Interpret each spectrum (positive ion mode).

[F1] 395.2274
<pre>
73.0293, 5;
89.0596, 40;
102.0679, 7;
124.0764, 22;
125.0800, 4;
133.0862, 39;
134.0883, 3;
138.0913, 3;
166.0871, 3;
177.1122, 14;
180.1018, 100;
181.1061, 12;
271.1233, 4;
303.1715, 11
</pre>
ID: Fragments with one fitting formula: 133.0862 C6H13O3+, 124.0764 C7H10NO+, 89.0596 C4H9O2+. Elutes at 223 s.

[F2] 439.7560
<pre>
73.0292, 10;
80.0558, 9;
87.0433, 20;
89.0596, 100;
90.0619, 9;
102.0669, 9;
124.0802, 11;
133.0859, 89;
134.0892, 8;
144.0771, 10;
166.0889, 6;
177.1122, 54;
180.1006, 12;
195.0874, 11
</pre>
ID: Fragments with one fitting formula: 133.0859 C6H13O3+, 89.0596 C4H9O2+, 87.0433 C4H7O2+, 73.0292 C3H5O2+. Elutes at 230 s.

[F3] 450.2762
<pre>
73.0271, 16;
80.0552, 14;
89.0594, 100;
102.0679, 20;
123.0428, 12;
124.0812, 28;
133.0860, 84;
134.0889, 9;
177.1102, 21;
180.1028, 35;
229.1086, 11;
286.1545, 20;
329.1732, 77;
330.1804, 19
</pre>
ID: Fragments with one fitting formula: 133.0860 C6H13O3+, 89.0594 C4H9O2+. Elutes at 233 s.

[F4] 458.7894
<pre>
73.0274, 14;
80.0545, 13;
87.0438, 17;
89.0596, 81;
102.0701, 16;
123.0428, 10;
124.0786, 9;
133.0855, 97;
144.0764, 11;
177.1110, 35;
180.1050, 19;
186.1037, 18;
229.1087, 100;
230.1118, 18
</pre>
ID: Fragments with one fitting formula: 144.0764 C5H10N3O2+, 89.0596 C4H9O2+, 87.0438 C4H7O2+. Elutes at 233 s.

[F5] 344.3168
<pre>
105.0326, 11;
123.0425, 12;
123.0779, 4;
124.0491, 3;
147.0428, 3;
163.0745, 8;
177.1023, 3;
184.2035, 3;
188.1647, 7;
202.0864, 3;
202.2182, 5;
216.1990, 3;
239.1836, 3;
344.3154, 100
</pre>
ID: Best ion formula, uncertain: C20H42NO3+. Elutes at 241 s.

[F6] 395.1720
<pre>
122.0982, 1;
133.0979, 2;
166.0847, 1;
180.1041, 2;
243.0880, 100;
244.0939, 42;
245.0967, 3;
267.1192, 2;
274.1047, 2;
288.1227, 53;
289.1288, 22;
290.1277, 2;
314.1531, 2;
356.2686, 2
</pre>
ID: Best ion formula, uncertain: C21H23N4O4+. Estimated probability 0.53. Elutes at 258 s.
Annotated peaks: 243.0880: C12H11N4O2+; 288.1227: C16H18NO4+

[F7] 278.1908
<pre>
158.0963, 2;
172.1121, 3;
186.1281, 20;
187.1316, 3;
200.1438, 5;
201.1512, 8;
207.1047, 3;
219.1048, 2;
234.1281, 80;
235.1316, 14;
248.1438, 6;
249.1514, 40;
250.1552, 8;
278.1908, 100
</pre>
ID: Candidate ion formulas, none certain: C20H24N+ (score 0.95, explains 76%). If right, neutral C20H23N, [M+H]+. If C20H24N+: assigned ions: 248.1438 C18H18N+, 234.1281 C17H16N+, 200.1438 C14H18N+, 186.1281 C13H16N+. Elutes at 259 s.

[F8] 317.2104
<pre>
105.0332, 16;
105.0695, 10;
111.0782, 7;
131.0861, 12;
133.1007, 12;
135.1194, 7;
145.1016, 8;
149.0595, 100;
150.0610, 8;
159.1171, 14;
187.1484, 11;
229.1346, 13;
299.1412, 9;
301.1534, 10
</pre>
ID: Best ion formula, uncertain: C20H29O3+. Estimated probability 0.66. Elutes at 268 s.
Ranked candidates for C20H28O3 [M+H]+: hydroxyretinoate, CC(C=CC1=C(C)C(O)CCC1(C)C)=CC=CC(C)=CC(=O)O, p=22%; something else, p=78%
Annotated peaks: 105.0332: C7H5O+; 105.0695: C8H9+; 131.0861: C10H11+; 133.1007: C10H13+; 145.1016: C11H13+; 149.0595: C9H9O2+; 159.1171: C12H15+; 187.1484: C14H19+

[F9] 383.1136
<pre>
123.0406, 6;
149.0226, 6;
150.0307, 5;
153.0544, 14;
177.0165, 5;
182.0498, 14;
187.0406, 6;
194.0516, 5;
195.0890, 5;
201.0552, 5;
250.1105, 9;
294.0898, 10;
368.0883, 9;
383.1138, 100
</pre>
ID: Unknown. Elutes at 274 s.

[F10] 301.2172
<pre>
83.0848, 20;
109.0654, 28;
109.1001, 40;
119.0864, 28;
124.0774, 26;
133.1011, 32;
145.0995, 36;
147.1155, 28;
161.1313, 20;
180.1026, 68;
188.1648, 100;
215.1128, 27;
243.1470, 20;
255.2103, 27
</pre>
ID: Best ion formula, uncertain: C20H29O2+. Elutes at 284 s.

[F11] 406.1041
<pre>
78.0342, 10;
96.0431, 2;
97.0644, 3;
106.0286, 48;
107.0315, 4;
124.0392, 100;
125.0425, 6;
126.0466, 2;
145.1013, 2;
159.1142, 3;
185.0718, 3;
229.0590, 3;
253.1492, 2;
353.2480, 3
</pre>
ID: Fragments with one fitting formula: 78.0342 C5H4N+. Candidate ion formulas, none certain: C21H16N3O6+ (score 0.46, explains 71%). Elutes at 287 s.

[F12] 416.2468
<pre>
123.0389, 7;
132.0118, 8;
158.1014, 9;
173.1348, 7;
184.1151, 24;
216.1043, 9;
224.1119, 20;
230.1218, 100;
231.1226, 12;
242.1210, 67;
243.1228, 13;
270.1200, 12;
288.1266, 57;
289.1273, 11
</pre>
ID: Candidate ion formulas, none certain: C21H38NO5S+ (score 0.52, explains 66%). If right, neutral C21H37NO5S, [M+H]+. If C21H38NO5S+: peaks explained: 288.1266 C13H22NO4S+, 242.1210 C12H20NO2S+, 230.1218 C11H20NO2S+, 216.1043 C10H18NO2S+, 184.1151 C10H18NS+, 132.0118 C4H6NO2S+. Elutes at 294 s.

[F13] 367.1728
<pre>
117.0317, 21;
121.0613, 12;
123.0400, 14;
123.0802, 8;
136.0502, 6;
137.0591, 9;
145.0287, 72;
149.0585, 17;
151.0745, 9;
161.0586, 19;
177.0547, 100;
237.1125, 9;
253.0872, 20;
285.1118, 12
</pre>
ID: Unassigned. Elutes at 331 s.

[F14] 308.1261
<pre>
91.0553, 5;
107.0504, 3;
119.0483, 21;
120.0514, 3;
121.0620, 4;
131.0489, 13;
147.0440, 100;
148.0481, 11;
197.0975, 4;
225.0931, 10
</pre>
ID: Likely Piperine, O=C(C=CC=Cc1ccc2c(c1)OCO2)N1CCCCC1 (C17H19NO3, [M+Na]+). Class: Benzodioxoles. This ion alone may not settle the call. Estimated probability 0.87. Elutes at 335 s.
Annotated peaks: 119.0483: C8H7O+; 121.0620: C6H10NaO+; 131.0489: C9H7O+; 147.0440: C9H7O2+ (*C=Cc1ccc2c(c1)OCO2)

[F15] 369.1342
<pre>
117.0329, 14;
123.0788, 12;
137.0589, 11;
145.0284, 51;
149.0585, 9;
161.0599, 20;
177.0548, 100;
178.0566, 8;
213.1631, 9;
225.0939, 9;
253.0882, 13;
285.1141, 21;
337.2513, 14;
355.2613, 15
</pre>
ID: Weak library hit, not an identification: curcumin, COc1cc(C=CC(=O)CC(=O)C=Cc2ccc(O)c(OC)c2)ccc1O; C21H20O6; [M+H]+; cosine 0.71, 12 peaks. Elutes at 363 s.

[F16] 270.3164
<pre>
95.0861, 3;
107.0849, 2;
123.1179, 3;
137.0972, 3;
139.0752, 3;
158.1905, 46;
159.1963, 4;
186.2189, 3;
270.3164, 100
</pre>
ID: Tentatively Dimethyldioctylammonium, CCCCCCCC[N+](C)(C)CCCCCCCC (C18H40N, [M]+). Class: Organonitrogen compounds. A better scan would help confirm this. Estimated probability 0.57. Elutes at 364 s.
Ranked candidates for C18H40N [M]+: Dimethyldioctylammonium, CCCCCCCC[N+](C)(C)CCCCCCCC, p=57%; something else, p=43%
Annotated peaks: 158.1905: C10H24N+; 270.3164: C18H40N+ (precursor)

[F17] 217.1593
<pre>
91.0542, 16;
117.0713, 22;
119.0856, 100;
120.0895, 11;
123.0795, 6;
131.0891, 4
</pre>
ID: Likely ar-Turmerone, CC(C)=CC(=O)CC(C)c1ccc(C)cc1 (C15H20O, [M+H]+). Class: Prenol lipids. Estimated probability 0.79. Elutes at 401 s.
Ranked candidates for C15H20O [M+H]+: ar-Turmerone, CC(C)=CC(=O)CC(C)c1ccc(C)cc1, p=79%; something else, p=21%
Annotated peaks: 91.0542: C7H7+ benzyl/tropylium; 119.0856: C9H11+ (*C(C)c1ccc(C)cc1); 123.0795: C8H11O+ (loss of C7H10)

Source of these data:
Organism or sample type: Homo sapiens
Instrument: maXis
Preparation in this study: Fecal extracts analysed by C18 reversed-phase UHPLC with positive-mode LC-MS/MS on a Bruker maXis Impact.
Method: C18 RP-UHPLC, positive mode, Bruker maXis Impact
Material: feces
Treatment: baseline before ketone supplementation
Time: baseline
Dataset: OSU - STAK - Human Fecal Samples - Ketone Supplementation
Tags: fecal, ketone, human
